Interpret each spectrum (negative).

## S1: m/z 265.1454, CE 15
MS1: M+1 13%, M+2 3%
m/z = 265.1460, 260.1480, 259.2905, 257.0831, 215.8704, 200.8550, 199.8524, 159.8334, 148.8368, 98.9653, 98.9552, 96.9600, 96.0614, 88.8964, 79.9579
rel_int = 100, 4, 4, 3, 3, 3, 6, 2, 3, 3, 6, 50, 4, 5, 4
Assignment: Composition C12H25O4S-; not identified further. Likely class: Organic sulfuric acids and derivatives. This scan alone may not settle the call. Retention time: 632 s.
Assigned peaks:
96.9600: HO4S-
265.1460: precursor

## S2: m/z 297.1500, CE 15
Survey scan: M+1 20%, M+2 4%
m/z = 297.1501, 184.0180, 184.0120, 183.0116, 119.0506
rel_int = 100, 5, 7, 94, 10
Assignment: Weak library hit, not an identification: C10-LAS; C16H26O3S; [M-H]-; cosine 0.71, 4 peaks. Candidate ion formulas, none certain: C16H22FO4-, score 0.75. If right, neutral C16H23FO4, [M-H]-. Retention time: 637 s.

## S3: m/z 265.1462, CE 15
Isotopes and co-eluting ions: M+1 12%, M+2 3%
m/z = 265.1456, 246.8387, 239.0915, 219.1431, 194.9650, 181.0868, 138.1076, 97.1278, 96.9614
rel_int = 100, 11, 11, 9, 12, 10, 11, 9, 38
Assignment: Composition C12H25O4S-; not identified further. This scan alone may not settle the call. Retention time: 650 s.

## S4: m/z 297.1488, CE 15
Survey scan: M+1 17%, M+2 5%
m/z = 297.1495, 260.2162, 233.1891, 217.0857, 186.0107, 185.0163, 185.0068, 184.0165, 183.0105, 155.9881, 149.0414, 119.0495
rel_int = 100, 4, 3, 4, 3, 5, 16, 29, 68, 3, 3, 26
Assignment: Candidate ion formulas, none certain: C19H21O3-, score 0.95. If right, neutral C19H22O3, [M-H]-. If C19H21O3-: fragments: 217.0857 C13H13O3-, 119.0495 C8H7O-. Retention time: 663 s.

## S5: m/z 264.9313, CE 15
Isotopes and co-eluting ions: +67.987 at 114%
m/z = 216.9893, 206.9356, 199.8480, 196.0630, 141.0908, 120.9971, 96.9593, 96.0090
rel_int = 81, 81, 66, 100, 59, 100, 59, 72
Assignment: Reads as inorganic or metal-containing ion. This scan alone may not settle the call. Retention time: 683 s.

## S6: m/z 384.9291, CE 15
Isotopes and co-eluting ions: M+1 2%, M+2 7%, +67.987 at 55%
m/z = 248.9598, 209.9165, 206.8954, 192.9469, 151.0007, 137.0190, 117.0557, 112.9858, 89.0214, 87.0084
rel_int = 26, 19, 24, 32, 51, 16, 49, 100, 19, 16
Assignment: Not annotated. Retention time: 687 s.

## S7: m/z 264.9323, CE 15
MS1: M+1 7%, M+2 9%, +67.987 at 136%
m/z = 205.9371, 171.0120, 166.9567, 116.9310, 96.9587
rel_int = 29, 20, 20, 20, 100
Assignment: Reads as inorganic or metal-containing ion. This scan alone may not settle the call. Retention time: 692 s.

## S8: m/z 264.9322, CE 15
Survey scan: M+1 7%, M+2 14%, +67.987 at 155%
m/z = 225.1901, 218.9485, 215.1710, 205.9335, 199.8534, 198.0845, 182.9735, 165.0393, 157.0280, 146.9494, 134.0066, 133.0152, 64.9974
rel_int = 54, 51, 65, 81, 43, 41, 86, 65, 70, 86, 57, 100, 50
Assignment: Reads as inorganic or metal-containing ion. This scan alone may not settle the call. Retention time: 712 s.

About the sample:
Instrument: Waters SYNAPT G2-S
